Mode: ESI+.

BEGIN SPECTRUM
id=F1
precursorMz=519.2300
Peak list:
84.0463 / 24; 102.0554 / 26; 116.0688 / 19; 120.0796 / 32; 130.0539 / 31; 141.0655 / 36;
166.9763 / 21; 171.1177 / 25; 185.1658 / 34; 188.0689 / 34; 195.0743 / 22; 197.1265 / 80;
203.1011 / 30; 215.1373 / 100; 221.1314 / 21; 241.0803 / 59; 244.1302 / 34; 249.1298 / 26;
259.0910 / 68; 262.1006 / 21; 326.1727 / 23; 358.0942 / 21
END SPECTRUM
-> Low-mass fragments fit 102.0554 C4H8NO2+. Observed at 153 s.

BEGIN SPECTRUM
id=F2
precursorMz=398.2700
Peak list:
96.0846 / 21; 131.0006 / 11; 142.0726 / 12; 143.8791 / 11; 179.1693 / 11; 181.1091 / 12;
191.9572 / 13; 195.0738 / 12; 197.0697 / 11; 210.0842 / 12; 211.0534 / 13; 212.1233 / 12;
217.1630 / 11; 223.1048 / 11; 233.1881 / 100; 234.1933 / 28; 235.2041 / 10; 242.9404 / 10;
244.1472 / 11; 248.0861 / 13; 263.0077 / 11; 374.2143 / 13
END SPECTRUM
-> Tentative composition C25H36NO3+. Much of the strong signal is not assigned to this ion. Observed at 330 s.

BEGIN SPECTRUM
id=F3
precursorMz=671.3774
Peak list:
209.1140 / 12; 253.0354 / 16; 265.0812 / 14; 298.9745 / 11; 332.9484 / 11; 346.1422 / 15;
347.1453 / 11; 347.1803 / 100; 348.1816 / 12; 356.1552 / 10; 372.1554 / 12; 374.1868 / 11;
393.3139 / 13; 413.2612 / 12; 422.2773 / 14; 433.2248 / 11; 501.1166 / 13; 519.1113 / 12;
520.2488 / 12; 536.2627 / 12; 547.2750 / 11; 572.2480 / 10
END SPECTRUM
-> Tentative composition C36H56NaO10+. Confidence 0.77. Observed at 400 s.

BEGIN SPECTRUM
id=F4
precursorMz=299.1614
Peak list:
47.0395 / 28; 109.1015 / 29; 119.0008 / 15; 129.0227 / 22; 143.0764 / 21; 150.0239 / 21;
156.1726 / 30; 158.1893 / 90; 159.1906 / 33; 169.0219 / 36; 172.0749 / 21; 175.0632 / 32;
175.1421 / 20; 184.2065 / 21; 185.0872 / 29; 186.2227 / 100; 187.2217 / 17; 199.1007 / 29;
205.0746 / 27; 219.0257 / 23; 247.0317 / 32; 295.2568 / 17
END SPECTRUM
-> Low-mass fragments fit 158.1893 C10H24N+, 109.1015 C8H13+. Observed at 432 s.

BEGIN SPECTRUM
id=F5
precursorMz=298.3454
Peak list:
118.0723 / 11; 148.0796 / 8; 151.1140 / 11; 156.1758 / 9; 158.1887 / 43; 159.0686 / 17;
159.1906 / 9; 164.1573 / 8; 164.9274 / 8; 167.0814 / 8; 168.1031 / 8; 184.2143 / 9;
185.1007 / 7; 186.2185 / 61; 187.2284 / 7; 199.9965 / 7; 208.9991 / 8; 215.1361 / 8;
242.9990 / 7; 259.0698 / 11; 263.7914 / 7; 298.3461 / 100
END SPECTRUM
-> Tentative composition C20H44N+. A better scan would help confirm this. Observed at 433 s.

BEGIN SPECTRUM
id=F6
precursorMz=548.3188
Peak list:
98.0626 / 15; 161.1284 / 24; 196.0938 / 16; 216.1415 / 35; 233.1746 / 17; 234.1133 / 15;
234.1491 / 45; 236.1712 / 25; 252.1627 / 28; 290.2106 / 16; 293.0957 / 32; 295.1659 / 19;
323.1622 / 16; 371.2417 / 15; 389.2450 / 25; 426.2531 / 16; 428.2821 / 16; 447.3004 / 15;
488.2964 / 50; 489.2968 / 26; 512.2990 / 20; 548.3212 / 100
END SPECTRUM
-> Losses from the precursor: 2 H2O to 512.2990, C2H4O2 to 488.2964. Observed at 477 s.

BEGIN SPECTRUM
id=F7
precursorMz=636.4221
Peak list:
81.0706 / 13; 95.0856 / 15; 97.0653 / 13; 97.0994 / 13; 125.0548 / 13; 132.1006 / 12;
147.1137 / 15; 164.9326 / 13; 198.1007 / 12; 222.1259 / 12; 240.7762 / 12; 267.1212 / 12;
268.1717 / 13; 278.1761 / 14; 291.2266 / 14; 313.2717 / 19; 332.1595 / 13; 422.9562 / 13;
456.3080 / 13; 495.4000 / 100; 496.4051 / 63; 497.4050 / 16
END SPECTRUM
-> Main product ions: 495.4000 C30H55O5+, 313.2717 C19H37O3+. Tentative composition C32H63NO9P+. Confidence 0.77. Observed at 496 s.

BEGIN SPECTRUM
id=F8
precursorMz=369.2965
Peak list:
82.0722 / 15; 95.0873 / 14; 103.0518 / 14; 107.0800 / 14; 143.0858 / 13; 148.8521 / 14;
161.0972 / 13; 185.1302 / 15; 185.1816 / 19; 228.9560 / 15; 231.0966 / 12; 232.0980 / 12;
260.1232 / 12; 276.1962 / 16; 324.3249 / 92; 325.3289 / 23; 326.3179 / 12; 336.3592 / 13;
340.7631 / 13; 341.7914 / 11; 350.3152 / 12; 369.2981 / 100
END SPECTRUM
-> Low-mass fragments fit 143.0858 C11H11+, 107.0800 C3H11N2O2+. Observed at 519 s.

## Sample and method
Source: Pseudomonas aeruginosa
Instrument: maXis
Study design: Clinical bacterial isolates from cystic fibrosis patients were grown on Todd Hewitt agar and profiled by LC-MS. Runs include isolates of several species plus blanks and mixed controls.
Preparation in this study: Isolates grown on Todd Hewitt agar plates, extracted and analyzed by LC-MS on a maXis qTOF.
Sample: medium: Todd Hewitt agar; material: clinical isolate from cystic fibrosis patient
Study: CF Strains Todd Hewitt Agar
Accession: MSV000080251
